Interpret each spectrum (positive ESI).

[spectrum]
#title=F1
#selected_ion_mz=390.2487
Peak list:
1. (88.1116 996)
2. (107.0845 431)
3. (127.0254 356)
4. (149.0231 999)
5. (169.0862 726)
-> Tentative composition C19H36NO7+. A better scan would help confirm this. Observed at 21 s. Collision energy 30.
Assigned peaks: 169.0862 C9H13O3+; 149.0231 C8H5O3+; 127.0254 C5H5NO3+•; 107.0845 C8H11+; 88.1116 C5H14N+

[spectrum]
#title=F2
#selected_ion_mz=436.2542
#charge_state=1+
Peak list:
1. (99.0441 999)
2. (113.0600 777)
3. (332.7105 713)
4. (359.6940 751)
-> C20H38NO9+; most likely C20H34O9 as [M+NH4]+. No structure assigned. A better scan would help confirm this. Observed at 21 s. Collision energy 30.
Assigned peaks: 113.0600 C6H9O2+; 99.0441 C5H7O2+

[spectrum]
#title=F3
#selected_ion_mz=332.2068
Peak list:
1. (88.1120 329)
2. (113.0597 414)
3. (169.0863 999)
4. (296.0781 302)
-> Tentative composition C16H30NO6+. A better scan would help confirm this. Observed at 21 s. Collision energy 30.
Assigned peaks: 169.0863 C9H13O3+; 113.0597 C6H9O2+; 88.1120 C5H14N+

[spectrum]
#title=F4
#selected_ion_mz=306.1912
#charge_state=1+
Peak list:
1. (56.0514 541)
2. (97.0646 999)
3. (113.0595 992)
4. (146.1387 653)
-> Tentative composition C14H28NO6+. Observed at 21 s. Collision energy 30.
Assigned peaks: 113.0595 C6H9O2+; 97.0646 C6H9O+

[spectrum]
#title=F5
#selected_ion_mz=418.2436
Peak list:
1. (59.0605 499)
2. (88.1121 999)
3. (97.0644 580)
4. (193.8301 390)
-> Tentative composition C20H36NO8+. Another ion of the same compound would help confirm this. Observed at 21 s. Collision energy 30.
Assigned peaks: 97.0644 C6H9O+; 88.1121 C5H14N+

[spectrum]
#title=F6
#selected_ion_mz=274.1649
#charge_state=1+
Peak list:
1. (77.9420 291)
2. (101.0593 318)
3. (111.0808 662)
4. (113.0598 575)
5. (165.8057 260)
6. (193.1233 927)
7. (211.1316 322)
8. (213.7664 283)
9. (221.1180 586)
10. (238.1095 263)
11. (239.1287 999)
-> The ion is C13H24NO5+. A better scan would help confirm this. Observed at 21 s. Collision energy 30.

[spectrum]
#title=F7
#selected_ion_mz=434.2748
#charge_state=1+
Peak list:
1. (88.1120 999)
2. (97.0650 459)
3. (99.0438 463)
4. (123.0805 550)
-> Tentative composition C21H40NO8+. A better scan would help confirm this. The spectrum may be mixed. Observed at 21 s. Collision energy 30.
Assigned peaks: 123.0805 C8H11O+; 99.0438 C5H7O2+; 97.0650 C6H9O+; 88.1120 C5H14N+

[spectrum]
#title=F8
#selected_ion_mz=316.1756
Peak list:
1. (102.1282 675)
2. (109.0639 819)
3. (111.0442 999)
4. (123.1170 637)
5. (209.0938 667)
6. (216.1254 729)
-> Tentative composition C15H26NO6+. A better scan would help confirm this. The spectrum may be mixed. Observed at 21 s. Collision energy 30.
Assigned peaks: 123.1170 C9H15+; 111.0442 C6H7O2+; 109.0639 C7H9O+

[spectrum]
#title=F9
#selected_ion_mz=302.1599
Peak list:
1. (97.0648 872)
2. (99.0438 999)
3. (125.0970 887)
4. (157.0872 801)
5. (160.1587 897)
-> The ion is C14H24NO6+. A better scan would help confirm this. The spectrum may be mixed. Observed at 21 s. Collision energy 30.

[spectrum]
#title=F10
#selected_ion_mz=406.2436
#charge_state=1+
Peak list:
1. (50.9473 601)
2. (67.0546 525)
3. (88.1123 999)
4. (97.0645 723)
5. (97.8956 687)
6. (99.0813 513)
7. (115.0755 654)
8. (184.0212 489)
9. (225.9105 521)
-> Tentative composition C19H36NO8+. A better scan would help confirm this. Observed at 22 s. Collision energy 30.
Assigned peaks: 115.0755 C6H11O2+; 99.0813 C6H11O+; 97.0645 C6H9O+; 88.1123 C5H14N+; 67.0546 C5H7+

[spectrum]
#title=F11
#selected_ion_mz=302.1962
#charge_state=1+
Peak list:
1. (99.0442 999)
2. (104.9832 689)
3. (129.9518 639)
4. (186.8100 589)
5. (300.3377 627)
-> Tentative composition C15H28NO5+. Some main peaks are unassigned, so the spectrum may be mixed. Observed at 22 s. Collision energy 30.

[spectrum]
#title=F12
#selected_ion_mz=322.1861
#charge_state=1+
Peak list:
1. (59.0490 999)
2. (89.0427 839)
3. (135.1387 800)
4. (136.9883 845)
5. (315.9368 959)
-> Tentative composition C14H28NO7+. A better scan would help confirm this. Some main peaks are unassigned, so the spectrum may be mixed. Observed at 23 s. Collision energy 30.

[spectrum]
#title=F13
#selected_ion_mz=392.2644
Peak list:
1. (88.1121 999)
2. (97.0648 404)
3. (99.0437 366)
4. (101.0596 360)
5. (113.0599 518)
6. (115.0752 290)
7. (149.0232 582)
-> Tentative composition C19H38NO7+. The spectrum may be mixed. Observed at 23 s. Collision energy 30.
Assigned peaks: 149.0232 C8H5O3+; 115.0752 C6H11O2+; 113.0599 C6H9O2+; 101.0596 C5H9O2+; 99.0437 C5H7O2+; 97.0648 C6H9O+; 88.1121 C5H14N+

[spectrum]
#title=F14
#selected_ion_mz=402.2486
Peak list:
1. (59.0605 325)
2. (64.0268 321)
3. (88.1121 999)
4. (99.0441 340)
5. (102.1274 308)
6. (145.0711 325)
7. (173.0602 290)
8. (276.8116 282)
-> Tentative composition C20H36NO7+. Another ion of the same compound would help confirm this. The spectrum may be mixed. Observed at 23 s. Collision energy 30.
Assigned peaks: 173.0602 C11H9O2+; 102.1274 C6H16N+; 99.0441 C5H7O2+; 88.1121 C5H14N+

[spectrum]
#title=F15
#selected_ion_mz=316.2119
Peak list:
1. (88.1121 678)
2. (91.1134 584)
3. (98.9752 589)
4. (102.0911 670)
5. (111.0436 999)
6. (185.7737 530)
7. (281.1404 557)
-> Tentative composition C16H30NO5+. The spectrum may be mixed. Observed at 23 s. Collision energy 30.
Assigned peaks: 111.0436 C6H7O2+; 102.0911 C5H12NO+; 88.1121 C5H14N+

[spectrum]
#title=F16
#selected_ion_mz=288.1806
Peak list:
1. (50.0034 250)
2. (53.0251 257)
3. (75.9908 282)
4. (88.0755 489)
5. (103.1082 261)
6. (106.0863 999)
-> The ion is C14H26NO5+. A better scan would help confirm this. The spectrum may be mixed. Observed at 23 s. Collision energy 30.
Assigned peaks: 106.0863 C4H12NO2+; 88.0755 C4H10NO+; 50.0034 C3N+

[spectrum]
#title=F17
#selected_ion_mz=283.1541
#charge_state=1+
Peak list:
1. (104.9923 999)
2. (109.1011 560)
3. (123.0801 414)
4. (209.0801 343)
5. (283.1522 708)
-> Tentative composition C15H23O5+. Another ion of the same compound would help confirm this. The spectrum may be mixed. Observed at 23 s. Collision energy 30.
Assigned peaks: 283.1522 precursor; 209.0801 C11H13O4+ loss of C4H10O; 123.0801 C8H11O+; 109.1011 C8H13+

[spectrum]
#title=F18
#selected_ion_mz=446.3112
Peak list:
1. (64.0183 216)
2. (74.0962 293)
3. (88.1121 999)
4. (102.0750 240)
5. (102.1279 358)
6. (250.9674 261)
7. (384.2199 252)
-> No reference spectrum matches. Tentative formulas, best first: C23H44NO7+ (63% of fragment height). Low-mass fragments fit 102.1279 C6H16N+, 88.1121 C5H14N+, 74.0962 C4H12N+, 64.0183 C4H2N+. The spectrum may be mixed. Observed at 23 s. Collision energy 30.

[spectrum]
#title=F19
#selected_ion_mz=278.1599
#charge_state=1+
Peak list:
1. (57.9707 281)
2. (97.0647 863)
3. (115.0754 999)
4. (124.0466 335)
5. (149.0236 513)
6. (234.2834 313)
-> The ion is C12H24NO6+. A better scan would help confirm this. Observed at 23 s. Collision energy 30.
Assigned peaks: 149.0236 C8H5O3+; 115.0754 C6H11O2+; 97.0647 C6H9O+

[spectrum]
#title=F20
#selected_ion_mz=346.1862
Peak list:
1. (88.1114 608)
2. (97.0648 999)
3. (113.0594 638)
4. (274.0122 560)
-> Tentative composition C16H28NO7+. A better scan would help confirm this. The spectrum may be mixed. Observed at 23 s. Collision energy 30.
Assigned peaks: 113.0594 C6H9O2+; 97.0648 C6H9O+; 88.1114 C5H14N+

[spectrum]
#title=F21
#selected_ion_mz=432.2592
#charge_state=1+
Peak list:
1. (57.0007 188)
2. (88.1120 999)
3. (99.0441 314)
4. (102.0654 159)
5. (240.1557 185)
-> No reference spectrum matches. No confident formula. Low-mass fragments fit 99.0441 C5H7O2+, 88.1120 C5H14N+. The spectrum may be mixed. Observed at 24 s. Collision energy 30.

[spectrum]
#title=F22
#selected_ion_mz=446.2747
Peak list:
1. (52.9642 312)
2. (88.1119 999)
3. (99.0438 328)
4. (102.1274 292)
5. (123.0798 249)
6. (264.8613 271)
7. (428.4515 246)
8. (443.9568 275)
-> Tentative composition C22H40NO8+. A better scan would help confirm this. The spectrum may be mixed. Observed at 24 s. Collision energy 30.
Assigned peaks: 123.0798 C8H11O+; 102.1274 C6H16N+; 99.0438 C5H7O2+; 88.1119 C5H14N+

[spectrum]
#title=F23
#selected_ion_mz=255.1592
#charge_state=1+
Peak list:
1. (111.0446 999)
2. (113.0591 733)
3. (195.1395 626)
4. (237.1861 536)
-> The ion is C14H23O4+. A better scan would help confirm this. The spectrum may be mixed. Observed at 24 s. Collision energy 30.
Assigned peaks: 113.0591 C6H9O2+; 111.0446 C6H7O2+

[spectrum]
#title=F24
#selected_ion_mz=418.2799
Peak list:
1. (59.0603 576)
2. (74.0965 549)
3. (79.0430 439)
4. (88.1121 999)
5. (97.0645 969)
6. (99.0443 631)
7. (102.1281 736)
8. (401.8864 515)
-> Tentative composition C21H40NO7+. A better scan would help confirm this. The spectrum may be mixed. Observed at 24 s. Collision energy 30.
Assigned peaks: 102.1281 C6H16N+; 99.0443 C5H7O2+; 97.0645 C6H9O+; 88.1121 C5H14N+; 74.0965 C4H12N+

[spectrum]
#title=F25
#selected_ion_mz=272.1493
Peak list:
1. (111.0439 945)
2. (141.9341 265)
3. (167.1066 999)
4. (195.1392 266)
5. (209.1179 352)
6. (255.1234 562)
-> Tentative composition C13H22NO5+. Observed at 24 s. Collision energy 30.
Assigned peaks: 209.1179 C12H17O3+ loss of CH5NO2; 167.1066 C10H15O2+; 111.0439 C6H7O2+

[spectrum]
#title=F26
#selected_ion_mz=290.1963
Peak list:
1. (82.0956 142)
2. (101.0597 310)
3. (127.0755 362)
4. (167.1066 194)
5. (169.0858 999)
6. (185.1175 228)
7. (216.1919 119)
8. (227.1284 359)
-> C14H28NO5+; most likely C14H24O5 as [M+NH4]+. No structure assigned. The spectrum may be mixed. Observed at 24 s. Collision energy 30.

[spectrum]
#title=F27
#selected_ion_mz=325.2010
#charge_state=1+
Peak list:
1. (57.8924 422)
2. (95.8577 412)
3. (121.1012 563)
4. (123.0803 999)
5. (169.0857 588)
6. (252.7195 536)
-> Tentative composition C18H29O5+. A better scan would help confirm this. The spectrum may be mixed. Observed at 24 s. Collision energy 30.
Assigned peaks: 169.0857 C9H13O3+; 123.0803 C8H11O+; 121.1012 C9H13+

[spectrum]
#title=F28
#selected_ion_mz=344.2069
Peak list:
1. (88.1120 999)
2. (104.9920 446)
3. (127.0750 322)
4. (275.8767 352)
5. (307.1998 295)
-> Tentative composition C17H30NO6+. Another ion of the same compound would help confirm this. The spectrum may be mixed. Observed at 24 s. Collision energy 30.
Assigned peaks: 127.0750 C7H11O2+; 88.1120 C5H14N+

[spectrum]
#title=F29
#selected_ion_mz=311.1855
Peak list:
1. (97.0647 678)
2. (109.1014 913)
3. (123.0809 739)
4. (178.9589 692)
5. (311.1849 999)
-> Tentative composition C17H27O5+. A better scan would help confirm this. The spectrum may be mixed. Observed at 24 s. Collision energy 30.
Assigned peaks: 311.1849 precursor; 123.0809 C8H11O+; 109.1014 C8H13+; 97.0647 C6H9O+

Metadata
Organism: Caenorhabditis elegans
MS platform: Thermo Orbitrap ID-X Tribrid
Material: whole worms (day 1 adults)
Time: day 1 adult
Medium: NGM plates with OP50, 51 mM NaCl
Method: positive mode lipidomics, C18
Genotype: osm-8(dr170) mutant
This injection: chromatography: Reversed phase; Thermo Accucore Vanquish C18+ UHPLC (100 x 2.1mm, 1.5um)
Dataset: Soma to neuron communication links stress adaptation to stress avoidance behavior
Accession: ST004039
